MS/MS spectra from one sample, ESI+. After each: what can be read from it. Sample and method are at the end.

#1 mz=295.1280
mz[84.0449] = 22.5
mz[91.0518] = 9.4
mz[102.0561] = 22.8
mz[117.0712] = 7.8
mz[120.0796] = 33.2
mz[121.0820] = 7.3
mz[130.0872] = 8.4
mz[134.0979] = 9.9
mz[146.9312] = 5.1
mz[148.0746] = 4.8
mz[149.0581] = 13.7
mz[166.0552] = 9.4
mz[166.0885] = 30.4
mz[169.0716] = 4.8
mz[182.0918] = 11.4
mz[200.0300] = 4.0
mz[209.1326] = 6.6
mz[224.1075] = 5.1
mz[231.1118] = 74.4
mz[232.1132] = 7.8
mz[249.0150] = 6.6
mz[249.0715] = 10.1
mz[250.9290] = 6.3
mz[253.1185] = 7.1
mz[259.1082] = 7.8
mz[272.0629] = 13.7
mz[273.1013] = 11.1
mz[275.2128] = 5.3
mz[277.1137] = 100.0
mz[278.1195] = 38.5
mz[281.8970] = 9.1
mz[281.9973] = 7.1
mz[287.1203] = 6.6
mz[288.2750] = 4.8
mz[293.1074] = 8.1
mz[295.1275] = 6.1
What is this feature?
Mass differences fit CH2O2 + H2O to 231.1118. Main product ions: 231.1118 C13H15N2O2+, 120.0796 C8H10N+, 84.0449 C4H6NO+. Likely formula C14H18N2O5 ([M+H]+, ion C14H19N2O5+). Elutes at 1.7 min.

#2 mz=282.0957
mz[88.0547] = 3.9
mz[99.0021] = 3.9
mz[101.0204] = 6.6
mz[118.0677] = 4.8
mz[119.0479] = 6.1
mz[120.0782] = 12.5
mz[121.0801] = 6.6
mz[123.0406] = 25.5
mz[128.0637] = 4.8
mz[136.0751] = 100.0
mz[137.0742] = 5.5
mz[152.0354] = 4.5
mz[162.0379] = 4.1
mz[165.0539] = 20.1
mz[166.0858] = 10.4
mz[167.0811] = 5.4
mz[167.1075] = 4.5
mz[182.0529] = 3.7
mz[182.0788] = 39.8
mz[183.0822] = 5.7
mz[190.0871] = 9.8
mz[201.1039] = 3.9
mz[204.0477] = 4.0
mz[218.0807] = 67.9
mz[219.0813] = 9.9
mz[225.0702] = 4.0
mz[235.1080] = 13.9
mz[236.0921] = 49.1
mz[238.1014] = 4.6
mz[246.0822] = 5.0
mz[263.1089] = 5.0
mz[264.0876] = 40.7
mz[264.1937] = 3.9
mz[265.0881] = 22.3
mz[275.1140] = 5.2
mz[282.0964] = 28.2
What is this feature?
Likely O=C(O)CCC(=O)NC(Cc1ccc(O)cc1)C(=O)O (C13H15NO6, [M+H]+). This scan alone may not settle the call. Elutes at 1.9 min.
Candidates for C13H15NO6 [M+H]+, with the chance of each: 75% O=C(O)CCC(=O)NC(Cc1ccc(O)cc1)C(=O)O; 25% other

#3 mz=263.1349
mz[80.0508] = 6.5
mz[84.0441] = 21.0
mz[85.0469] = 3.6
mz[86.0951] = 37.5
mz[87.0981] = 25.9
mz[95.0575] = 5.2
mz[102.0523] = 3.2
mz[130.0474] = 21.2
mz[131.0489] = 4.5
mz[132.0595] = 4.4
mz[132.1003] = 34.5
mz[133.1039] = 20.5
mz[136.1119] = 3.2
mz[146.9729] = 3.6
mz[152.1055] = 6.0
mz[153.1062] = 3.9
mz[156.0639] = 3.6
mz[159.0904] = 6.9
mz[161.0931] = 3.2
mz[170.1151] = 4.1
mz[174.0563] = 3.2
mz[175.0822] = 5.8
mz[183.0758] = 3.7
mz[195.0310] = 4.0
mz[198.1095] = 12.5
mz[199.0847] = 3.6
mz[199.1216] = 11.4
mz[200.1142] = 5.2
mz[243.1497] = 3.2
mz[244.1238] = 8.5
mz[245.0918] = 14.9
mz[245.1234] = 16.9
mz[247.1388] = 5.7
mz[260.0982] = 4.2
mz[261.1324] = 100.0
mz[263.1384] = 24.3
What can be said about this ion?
Mass differences fit H2O to 245.1234. Tentative composition C12H20N2NaO3+. Another ion of the same compound would help confirm this. Elutes at 1.8 min.

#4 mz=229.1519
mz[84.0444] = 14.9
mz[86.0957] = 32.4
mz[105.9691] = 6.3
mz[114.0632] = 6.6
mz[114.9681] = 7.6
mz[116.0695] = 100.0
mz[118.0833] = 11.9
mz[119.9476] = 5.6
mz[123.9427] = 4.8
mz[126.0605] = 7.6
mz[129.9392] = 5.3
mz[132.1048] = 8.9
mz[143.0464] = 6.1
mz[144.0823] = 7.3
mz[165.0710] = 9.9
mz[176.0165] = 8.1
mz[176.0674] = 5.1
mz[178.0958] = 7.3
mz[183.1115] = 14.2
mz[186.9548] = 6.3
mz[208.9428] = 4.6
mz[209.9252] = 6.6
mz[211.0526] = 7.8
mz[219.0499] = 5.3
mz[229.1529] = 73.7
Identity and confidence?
Fragments with one fitting formula: 116.0695 C5H10NO2+, 86.0957 C5H12N+. Elutes at 1.6 min.

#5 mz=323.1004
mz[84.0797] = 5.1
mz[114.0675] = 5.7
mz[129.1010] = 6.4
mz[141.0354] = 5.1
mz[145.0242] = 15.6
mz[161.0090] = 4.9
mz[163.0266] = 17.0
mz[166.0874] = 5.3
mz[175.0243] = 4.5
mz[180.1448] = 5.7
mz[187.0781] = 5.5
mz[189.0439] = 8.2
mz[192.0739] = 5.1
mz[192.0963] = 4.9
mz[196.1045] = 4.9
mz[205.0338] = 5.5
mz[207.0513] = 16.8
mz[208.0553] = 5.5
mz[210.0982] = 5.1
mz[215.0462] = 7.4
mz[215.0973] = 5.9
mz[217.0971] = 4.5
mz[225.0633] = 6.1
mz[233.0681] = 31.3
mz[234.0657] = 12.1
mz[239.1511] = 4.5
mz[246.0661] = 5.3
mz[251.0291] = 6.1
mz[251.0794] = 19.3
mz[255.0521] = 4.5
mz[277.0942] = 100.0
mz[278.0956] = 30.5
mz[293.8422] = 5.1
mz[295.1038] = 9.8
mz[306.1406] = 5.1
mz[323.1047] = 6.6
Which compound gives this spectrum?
Mass differences fit CH2O2 to 277.0942. Tentative composition C18H15N2O4+. This scan alone may not settle the call. Elutes at 1.8 min.

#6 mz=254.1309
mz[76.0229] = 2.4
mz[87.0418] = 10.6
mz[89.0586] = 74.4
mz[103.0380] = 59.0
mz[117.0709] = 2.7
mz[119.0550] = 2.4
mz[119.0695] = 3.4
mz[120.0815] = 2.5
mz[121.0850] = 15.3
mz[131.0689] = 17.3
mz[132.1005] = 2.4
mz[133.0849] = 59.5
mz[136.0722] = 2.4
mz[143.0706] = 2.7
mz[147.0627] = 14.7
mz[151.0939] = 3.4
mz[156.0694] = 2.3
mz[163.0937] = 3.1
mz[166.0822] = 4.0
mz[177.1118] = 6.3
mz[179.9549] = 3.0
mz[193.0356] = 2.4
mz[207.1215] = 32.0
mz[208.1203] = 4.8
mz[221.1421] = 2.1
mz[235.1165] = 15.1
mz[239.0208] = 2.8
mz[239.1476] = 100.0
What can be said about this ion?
Unassigned. Elutes at 1.8 min.

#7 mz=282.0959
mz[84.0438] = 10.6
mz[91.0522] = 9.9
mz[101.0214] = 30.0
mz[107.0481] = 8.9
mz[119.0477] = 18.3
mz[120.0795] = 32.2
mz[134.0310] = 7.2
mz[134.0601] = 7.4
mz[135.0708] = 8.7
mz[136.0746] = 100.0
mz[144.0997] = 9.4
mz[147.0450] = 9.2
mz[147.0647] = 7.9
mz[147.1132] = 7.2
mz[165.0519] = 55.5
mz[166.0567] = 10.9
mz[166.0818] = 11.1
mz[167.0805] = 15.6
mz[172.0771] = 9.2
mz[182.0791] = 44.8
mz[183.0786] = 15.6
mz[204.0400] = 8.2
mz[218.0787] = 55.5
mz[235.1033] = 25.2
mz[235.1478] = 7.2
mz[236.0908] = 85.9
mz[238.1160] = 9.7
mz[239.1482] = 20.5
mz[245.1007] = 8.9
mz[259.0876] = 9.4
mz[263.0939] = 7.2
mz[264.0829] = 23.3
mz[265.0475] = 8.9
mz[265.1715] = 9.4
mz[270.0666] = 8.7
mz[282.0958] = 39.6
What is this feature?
Mass differences fit H2O to 264.0829, CH2O2 + H2O to 218.0787. Assigned ions: 236.0908 C12H14NO4+, 165.0519 C9H9O3+, 136.0746 C8H10NO+. Likely O=C(O)CCC(=O)NC(Cc1ccc(O)cc1)C(=O)O (C13H15NO6, [M+H]+). Class: Carboxylic acids and derivatives. Elutes at 1.9 min.
Candidates for C13H15NO6 [M+H]+, with the chance of each: 80% O=C(O)CCC(=O)NC(Cc1ccc(O)cc1)C(=O)O; 20% other

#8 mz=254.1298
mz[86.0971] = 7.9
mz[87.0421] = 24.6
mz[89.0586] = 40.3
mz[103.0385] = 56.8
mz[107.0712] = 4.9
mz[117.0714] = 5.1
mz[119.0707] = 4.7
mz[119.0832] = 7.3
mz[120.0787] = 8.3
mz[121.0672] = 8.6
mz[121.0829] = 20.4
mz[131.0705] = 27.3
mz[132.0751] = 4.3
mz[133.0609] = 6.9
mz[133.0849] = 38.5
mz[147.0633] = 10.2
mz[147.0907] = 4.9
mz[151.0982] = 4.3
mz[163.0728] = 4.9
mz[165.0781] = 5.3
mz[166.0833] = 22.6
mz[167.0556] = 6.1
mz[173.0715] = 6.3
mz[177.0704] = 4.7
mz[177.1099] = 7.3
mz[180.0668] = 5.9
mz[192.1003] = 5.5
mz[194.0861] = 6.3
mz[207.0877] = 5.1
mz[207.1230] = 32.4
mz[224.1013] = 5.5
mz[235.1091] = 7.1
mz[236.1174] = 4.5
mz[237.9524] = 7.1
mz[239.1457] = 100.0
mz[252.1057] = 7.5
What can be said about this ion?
No confident match or formula. Elutes at 1.8 min.

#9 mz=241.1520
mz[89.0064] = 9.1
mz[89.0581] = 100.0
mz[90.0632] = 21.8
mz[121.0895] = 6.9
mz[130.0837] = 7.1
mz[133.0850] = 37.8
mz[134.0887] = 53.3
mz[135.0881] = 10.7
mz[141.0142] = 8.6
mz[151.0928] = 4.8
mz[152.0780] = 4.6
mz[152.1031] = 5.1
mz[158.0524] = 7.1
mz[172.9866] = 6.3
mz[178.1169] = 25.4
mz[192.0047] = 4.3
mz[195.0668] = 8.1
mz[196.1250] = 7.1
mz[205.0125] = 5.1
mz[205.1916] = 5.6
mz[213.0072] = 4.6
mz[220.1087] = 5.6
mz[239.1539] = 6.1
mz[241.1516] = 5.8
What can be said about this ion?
Tentative composition C12H21N2O3+. This scan alone may not settle the call. Elutes at 1.8 min.

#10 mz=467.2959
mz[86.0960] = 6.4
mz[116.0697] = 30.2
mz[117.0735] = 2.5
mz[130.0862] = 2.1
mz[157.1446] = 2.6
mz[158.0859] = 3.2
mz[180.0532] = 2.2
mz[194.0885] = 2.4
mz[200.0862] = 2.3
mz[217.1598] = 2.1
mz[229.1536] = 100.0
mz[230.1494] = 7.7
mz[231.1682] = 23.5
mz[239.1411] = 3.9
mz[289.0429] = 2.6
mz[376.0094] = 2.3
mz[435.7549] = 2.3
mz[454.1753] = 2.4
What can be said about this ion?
Fragments with one fitting formula: 116.0697 C5H10NO2+, 86.0960 C5H12N+. Elutes at 1.9 min.

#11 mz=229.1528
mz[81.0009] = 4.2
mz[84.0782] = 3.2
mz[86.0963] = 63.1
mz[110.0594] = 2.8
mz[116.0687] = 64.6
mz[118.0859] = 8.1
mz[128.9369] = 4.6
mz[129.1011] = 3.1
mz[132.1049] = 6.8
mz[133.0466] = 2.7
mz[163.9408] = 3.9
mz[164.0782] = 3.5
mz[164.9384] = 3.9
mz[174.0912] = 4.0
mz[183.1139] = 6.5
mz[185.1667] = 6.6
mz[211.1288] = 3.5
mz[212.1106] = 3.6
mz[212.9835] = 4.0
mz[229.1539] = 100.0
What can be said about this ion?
Likely formula C11H20N2O3 ([M+H]+, ion C11H21N2O3+). This scan alone may not settle the call. Elutes at 1.7 min.
Candidates for C11H20N2O3 [M+H]+, with the chance of each: 13% H-Ile-Pro-OH, CCC(C)C(N)C(=O)N1CCCC1C(=O)O; 6% Leucylproline, CC(C)CC(N)C(=O)N1CCCC1C(=O)O; 81% other

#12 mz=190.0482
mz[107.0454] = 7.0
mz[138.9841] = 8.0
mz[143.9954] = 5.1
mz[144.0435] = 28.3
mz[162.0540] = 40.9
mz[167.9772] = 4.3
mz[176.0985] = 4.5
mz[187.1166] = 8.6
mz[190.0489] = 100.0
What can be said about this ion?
Likely formula C10H7NO3 ([M+H]+, ion C10H8NO3+). This scan alone may not settle the call. Elutes at 1.9 min.
Candidates for C10H7NO3 [M+H]+, with the chance of each: 23% Kynurenic acid, O=C(O)c1cc(=O)c2ccccc2[nH]1; 6% 8-hydroxy-2-quinolinecarboxylic acid, O=C(O)c1ccc2cccc(O)c2n1; 71% other

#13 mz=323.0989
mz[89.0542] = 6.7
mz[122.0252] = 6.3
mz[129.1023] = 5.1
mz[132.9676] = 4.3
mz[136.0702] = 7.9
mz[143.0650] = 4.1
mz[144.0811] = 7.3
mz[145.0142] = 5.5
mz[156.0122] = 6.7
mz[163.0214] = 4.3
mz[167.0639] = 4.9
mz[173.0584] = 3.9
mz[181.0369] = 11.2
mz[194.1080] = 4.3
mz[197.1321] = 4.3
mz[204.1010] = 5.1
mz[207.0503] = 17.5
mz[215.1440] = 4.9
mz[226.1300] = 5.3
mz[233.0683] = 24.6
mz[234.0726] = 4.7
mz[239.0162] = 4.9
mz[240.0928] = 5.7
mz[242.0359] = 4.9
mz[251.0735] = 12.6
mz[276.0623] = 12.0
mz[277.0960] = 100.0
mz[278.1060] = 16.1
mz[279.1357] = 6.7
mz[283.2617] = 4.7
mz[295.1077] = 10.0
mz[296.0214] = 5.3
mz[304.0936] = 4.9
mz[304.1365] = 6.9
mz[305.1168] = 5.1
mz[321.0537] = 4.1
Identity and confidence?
Tentative composition C18H15N2O4+. This scan alone may not settle the call. Elutes at 1.8 min.

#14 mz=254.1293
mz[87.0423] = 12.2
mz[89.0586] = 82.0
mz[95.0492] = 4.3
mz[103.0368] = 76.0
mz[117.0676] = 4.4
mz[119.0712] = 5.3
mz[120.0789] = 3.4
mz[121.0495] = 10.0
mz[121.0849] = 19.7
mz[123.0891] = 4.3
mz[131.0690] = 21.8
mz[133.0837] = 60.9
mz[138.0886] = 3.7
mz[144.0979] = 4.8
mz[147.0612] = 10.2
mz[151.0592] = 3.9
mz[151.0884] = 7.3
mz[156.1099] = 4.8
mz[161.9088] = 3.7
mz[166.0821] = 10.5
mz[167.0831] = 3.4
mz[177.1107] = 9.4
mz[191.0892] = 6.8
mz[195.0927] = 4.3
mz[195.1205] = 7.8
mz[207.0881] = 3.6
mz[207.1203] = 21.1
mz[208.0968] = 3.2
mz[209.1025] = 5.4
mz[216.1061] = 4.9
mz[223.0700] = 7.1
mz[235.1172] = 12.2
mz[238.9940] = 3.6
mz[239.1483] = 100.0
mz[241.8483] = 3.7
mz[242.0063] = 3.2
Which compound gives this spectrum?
No annotation. Elutes at 1.8 min.

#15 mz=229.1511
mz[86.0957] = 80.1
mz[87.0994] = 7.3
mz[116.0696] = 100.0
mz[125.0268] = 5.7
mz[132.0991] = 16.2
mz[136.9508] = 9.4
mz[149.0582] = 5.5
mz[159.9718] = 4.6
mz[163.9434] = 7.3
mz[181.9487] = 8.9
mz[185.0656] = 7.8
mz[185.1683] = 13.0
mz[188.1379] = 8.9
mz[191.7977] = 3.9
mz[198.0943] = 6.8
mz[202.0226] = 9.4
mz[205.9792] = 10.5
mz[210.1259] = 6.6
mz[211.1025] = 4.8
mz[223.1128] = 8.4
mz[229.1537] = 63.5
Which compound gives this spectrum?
Fragments with one fitting formula: 86.0957 C5H12N+. Elutes at 1.7 min.

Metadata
Species: Homo sapiens
Mass spectrometer: maXis impact HD
This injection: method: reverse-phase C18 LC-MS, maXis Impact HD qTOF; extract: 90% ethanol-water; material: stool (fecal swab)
Data set: American Gut Phase 1 - Metabolomics
